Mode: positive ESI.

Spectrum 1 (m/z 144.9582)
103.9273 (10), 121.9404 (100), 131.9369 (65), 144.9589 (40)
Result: Likely inorganic or metal-containing ion. (p = 0.80). Elutes at 8.9 min.

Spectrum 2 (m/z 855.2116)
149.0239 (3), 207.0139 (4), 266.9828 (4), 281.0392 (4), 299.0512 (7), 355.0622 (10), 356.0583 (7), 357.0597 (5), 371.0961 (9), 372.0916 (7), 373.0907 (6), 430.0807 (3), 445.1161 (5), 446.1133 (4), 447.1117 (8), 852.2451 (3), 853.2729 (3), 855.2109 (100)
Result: Best ion formula, uncertain: C42H40NaO18+. This scan alone may not settle the call. (p = 0.77). Elutes at 9.3 min.
Peaks: m/z 855.2109 C42H40NaO18+ precursor; m/z 355.0622 C13H16NaO10+; m/z 299.0512 C14H12NaO6+; m/z 266.9828 C3H7O14+; m/z 207.0139 C6H7O8+; m/z 149.0239 C8H5O3+

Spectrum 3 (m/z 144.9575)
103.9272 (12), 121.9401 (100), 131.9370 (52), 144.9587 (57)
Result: Likely inorganic or metal-containing ion. (p = 0.80). Elutes at 9.0 min.

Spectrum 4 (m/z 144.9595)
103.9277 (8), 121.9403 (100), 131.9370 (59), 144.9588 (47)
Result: Likely inorganic or metal-containing ion. (p = 0.80). Elutes at 8.9 min.

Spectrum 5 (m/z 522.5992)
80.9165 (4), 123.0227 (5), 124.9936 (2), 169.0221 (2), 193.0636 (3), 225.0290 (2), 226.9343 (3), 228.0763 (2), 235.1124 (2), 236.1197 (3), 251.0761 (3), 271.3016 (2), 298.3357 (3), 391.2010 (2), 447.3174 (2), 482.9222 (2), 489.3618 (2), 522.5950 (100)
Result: Best ion formula, uncertain: C36H76N+. Elutes at 9.1 min.

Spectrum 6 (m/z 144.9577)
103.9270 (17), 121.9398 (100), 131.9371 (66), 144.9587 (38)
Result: Likely inorganic or metal-containing ion. (p = 0.80). Elutes at 8.8 min.

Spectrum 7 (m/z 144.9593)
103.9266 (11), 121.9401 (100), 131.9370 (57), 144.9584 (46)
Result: Likely inorganic or metal-containing ion. (p = 0.80). Elutes at 9.3 min.

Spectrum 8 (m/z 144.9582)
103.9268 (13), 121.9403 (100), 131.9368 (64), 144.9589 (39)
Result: Likely inorganic or metal-containing ion. (p = 0.80). Elutes at 9.2 min.

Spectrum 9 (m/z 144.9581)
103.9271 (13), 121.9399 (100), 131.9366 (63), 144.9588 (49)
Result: Likely inorganic or metal-containing ion. (p = 0.80). Elutes at 9.1 min.

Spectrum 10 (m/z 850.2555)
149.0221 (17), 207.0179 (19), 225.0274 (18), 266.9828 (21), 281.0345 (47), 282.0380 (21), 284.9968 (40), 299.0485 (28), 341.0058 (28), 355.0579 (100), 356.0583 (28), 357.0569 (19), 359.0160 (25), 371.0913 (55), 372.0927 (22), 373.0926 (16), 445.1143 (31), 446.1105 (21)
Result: Best ion formula, uncertain: C42H44NO18+. Another ion of the same compound would help confirm this. (p = 0.68). Elutes at 9.2 min.
Peaks: m/z 446.1105 C21H20NO10+; m/z 445.1143 C22H21O10+; m/z 373.0926 C19H17O8+; m/z 371.0913 C23H15O5+; m/z 284.9968 C6H7NO12+•; m/z 281.0345 C5H13O13+; m/z 266.9828 C3H7O14+; m/z 225.0274 C9H7NO6+•

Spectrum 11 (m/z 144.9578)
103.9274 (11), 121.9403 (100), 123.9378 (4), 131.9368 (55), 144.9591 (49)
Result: Likely inorganic or metal-containing ion. (p = 0.80). Elutes at 9.0 min.

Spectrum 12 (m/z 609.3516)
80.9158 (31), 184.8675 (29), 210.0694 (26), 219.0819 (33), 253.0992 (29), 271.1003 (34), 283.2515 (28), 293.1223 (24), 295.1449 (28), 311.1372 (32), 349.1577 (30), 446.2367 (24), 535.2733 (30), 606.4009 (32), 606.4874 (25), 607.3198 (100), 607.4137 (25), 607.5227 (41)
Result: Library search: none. No confident formula. Elutes at 9.1 min.

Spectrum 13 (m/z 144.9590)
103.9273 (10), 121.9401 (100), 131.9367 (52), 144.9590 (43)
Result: Likely inorganic or metal-containing ion. (p = 0.80). Elutes at 9.1 min.

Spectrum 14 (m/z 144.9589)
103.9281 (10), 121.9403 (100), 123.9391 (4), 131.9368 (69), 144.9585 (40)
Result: Likely inorganic or metal-containing ion. (p = 0.80). Elutes at 8.9 min.

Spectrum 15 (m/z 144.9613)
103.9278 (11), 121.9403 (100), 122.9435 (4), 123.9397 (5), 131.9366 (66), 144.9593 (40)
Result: Likely inorganic or metal-containing ion. (p = 0.80). Elutes at 9.1 min.

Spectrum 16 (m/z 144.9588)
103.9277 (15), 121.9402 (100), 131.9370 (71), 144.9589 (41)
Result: Likely inorganic or metal-containing ion. (p = 0.80). Elutes at 8.8 min.

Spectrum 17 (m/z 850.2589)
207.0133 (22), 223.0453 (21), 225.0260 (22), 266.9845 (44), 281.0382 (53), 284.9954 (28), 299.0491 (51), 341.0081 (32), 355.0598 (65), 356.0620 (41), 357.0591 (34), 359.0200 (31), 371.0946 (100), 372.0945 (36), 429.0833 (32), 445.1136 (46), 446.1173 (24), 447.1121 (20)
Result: Best ion formula, uncertain: C42H44NO18+. Another ion of the same compound would help confirm this. (p = 0.77). Elutes at 9.3 min.
Peaks: m/z 447.1121 C18H23O13+; m/z 445.1136 C22H21O10+; m/z 429.0833 C21H17O10+; m/z 372.0945 C15H18NO10+; m/z 357.0591 C18H13O8+; m/z 356.0620 C14H14NO10+; m/z 284.9954 C6H7NO12+•; m/z 266.9845 C3H7O14+; m/z 225.0260 C9H7NO6+•; m/z 223.0453 C7H11O8+; m/z 207.0133 C6H7O8+

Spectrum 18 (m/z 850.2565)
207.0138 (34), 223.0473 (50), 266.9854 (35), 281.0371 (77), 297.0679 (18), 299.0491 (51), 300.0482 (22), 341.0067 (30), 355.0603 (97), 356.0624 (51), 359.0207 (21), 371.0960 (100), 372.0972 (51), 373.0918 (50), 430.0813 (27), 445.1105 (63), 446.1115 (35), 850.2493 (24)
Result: Best ion formula, uncertain: C42H44NO18+. Another ion of the same compound would help confirm this. (p = 0.73). Elutes at 9.3 min.
Peaks: m/z 850.2493 C42H44NO18+ precursor; m/z 430.0813 C13H20NO15+; m/z 373.0918 C19H17O8+; m/z 372.0972 C23H16O5+•; m/z 371.0960 C16H19O10+; m/z 356.0624 C14H14NO10+; m/z 300.0482 C12H12O9+•; m/z 266.9854 C6H5NO11+•; m/z 223.0473 C10H9NO5+•; m/z 207.0138 C6H7O8+

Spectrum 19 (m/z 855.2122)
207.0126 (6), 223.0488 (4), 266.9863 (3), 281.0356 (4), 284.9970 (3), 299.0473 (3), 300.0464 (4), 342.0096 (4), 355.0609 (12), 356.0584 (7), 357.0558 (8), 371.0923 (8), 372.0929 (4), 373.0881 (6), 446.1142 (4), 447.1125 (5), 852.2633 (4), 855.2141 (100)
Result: Best ion formula, uncertain: C42H40NaO18+. This scan alone may not settle the call. (p = 0.78). Elutes at 9.3 min.
Peaks: m/z 855.2141 C42H40NaO18+ precursor; m/z 373.0881 C17H18NaO8+; m/z 371.0923 C23H15O5+; m/z 207.0126 C6H7O8+

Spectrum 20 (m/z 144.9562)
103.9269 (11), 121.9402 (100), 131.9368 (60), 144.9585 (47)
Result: Likely inorganic or metal-containing ion. (p = 0.80). Elutes at 9.2 min.

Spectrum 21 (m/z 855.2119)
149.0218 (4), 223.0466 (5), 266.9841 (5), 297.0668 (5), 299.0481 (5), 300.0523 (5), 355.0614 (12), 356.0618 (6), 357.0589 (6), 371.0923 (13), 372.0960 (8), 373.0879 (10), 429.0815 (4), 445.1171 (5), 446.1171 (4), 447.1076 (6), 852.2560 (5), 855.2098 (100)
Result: Best ion formula, uncertain: C42H40NaO18+. This scan alone may not settle the call. (p = 0.78). Elutes at 9.3 min.
Peaks: m/z 855.2098 C42H40NaO18+ precursor; m/z 447.1076 C25H19O8+; m/z 372.0960 C21H17NaO5+•; m/z 371.0923 C23H15O5+; m/z 266.9841 C3H7O14+; m/z 149.0218 C6H6NaO3+

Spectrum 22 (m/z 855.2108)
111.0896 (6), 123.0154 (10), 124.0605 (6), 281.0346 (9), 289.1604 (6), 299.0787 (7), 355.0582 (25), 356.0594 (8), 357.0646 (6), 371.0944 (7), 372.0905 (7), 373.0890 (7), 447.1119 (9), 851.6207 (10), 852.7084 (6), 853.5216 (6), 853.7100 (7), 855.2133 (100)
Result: Best ion formula, uncertain: C42H40NaO18+. This scan alone may not settle the call. Elutes at 9.2 min.

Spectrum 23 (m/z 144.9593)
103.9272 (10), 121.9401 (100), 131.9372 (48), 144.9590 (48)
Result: Likely inorganic or metal-containing ion. (p = 0.80). Elutes at 9.1 min.

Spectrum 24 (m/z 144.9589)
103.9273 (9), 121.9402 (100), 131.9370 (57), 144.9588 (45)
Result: Likely inorganic or metal-containing ion. (p = 0.80). Elutes at 8.9 min.

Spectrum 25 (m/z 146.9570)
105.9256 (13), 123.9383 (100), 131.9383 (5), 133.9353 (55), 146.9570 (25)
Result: Likely inorganic or metal-containing ion. (p = 0.80). Elutes at 9.2 min.

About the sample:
Mass spectrometer: maXis
Run type: blank
Project: 20200205 FecalKit LCMS Evaluation
Tags: fecal, swabs
